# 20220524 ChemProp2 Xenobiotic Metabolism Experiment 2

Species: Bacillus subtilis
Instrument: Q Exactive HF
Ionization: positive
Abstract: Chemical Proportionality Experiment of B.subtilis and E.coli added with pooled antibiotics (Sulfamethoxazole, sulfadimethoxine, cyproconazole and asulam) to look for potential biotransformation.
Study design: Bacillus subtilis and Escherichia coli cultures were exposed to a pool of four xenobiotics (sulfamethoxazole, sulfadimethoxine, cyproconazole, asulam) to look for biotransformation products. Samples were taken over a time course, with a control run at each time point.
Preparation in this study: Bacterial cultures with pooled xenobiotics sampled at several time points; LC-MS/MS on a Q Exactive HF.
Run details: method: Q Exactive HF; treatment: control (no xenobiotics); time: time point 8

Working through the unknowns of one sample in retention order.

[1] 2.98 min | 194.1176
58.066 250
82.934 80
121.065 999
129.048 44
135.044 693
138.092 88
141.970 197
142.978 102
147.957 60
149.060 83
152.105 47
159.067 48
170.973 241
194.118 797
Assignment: C11H16NO2+; most likely C11H15NO2 as [M+H]+. No structure assigned. (p = 0.73).
Peaks:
- 194.118: C11H16NO2+ precursor
- 149.060: C9H9O2+ (C2H7N lost)
- 138.092: C8H12NO+ (C3H4O lost)
- 135.044: C8H7O2+ (C3H9N lost)
- 121.065: C8H9O+ (C3H7NO lost)
- 58.066: C3H8N+

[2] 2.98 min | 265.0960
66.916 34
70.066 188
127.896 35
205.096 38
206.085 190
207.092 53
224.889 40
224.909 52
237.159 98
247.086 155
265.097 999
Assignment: Ion formula C16H13N2O2+; adduct and structure open. A better scan would help confirm this.

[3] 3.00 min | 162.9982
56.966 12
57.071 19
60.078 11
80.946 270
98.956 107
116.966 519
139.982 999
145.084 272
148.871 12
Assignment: Likely inorganic or metal-containing ion. (p = 0.80)

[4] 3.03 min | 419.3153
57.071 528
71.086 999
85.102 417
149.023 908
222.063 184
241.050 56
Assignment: C26H43O4+; most likely C26H42O4 as [M+H]+. No structure assigned. Class: Benzene and substituted derivatives. (p = 0.97).
Peaks:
- 149.023: C8H5O3+
- 85.102: C6H13+
- 71.086: C5H11+
- 57.071: C4H9+
Chance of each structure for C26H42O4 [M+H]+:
- Diisononyl phthalate, CC(C)CCCCCCOC(=O)c1ccccc1C(=O)OCCCCCCC(C)C 0.30
- Bis(3,5,5-trimethylhexyl) phthalate, CC(CCOC(=O)c1ccccc1C(=O)OCCC(C)CC(C)(C)C)CC(C)(C)C 0.05
- bis(2,4-dimethylheptyl) benzene-1,2-dicarboxylate, CCCC(C)CC(C)COC(=O)c1ccccc1C(=O)OCC(C)CC(C)CCC 0.03
- other 0.62

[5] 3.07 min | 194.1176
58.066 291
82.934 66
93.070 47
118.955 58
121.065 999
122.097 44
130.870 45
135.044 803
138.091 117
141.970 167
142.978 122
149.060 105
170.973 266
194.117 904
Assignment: C11H16NO2+; most likely C11H15NO2 as [M+H]+. No structure assigned. (p = 0.73).
Peaks:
- 194.117: C11H16NO2+ precursor
- 149.060: C9H9O2+ (C2H7N lost)
- 138.091: C8H12NO+ (C3H4O lost)
- 135.044: C8H7O2+ (C3H9N lost)
- 122.097: C8H12N+ (C3H4O2 lost)
- 121.065: C8H9O+ (C3H7NO lost)
- 93.070: C7H9+
- 58.066: C3H8N+

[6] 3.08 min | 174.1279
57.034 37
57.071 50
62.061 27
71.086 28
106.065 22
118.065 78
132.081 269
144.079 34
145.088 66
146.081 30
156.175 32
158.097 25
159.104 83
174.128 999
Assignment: [M+H]+ of C12H15N, probably 2,2,4-Trimethyl-1,2-dihydroquinoline, CC1=CC(C)(C)Nc2ccccc21. (p = 0.75).
Peaks:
- 174.128: C12H16N+ precursor
- 159.104: C11H13N+•
- 158.097: C11H12N+ (CH4 lost)
- 145.088: C10H11N+•
- 132.081: C9H10N+ (C3H6 lost)
- 118.065: C8H8N+ (C4H8 lost)
- 106.065: C7H8N+ (C5H8 lost)
- 71.086: C5H11+
- 57.071: C4H9+
Chance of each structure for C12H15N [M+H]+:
- 2,2,4-Trimethyl-1,2-dihydroquinoline, CC1=CC(C)(C)Nc2ccccc21 0.75
- other 0.25

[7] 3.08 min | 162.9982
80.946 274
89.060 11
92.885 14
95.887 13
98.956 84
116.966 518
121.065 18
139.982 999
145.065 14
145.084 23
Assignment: Likely inorganic or metal-containing ion. (p = 0.80)

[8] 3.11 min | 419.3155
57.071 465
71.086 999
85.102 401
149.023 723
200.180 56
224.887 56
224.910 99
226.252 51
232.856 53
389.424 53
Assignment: C26H43O4+; most likely C26H42O4 as [M+H]+. No structure assigned. Class: Benzene and substituted derivatives. (p = 0.96).
Peaks:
- 149.023: C8H5O3+
- 85.102: C6H13+
- 71.086: C5H11+
- 57.071: C4H9+
Chance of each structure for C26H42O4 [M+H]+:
- Diisononyl phthalate, CC(C)CCCCCCOC(=O)c1ccccc1C(=O)OCCCCCCC(C)C 0.30
- Bis(3,5,5-trimethylhexyl) phthalate, CC(CCOC(=O)c1ccccc1C(=O)OCCC(C)CC(C)(C)C)CC(C)(C)C 0.05
- bis(2,4-dimethylheptyl) benzene-1,2-dicarboxylate, CCCC(C)CC(C)COC(=O)c1ccccc1C(=O)OCC(C)CC(C)CCC 0.03
- other 0.62
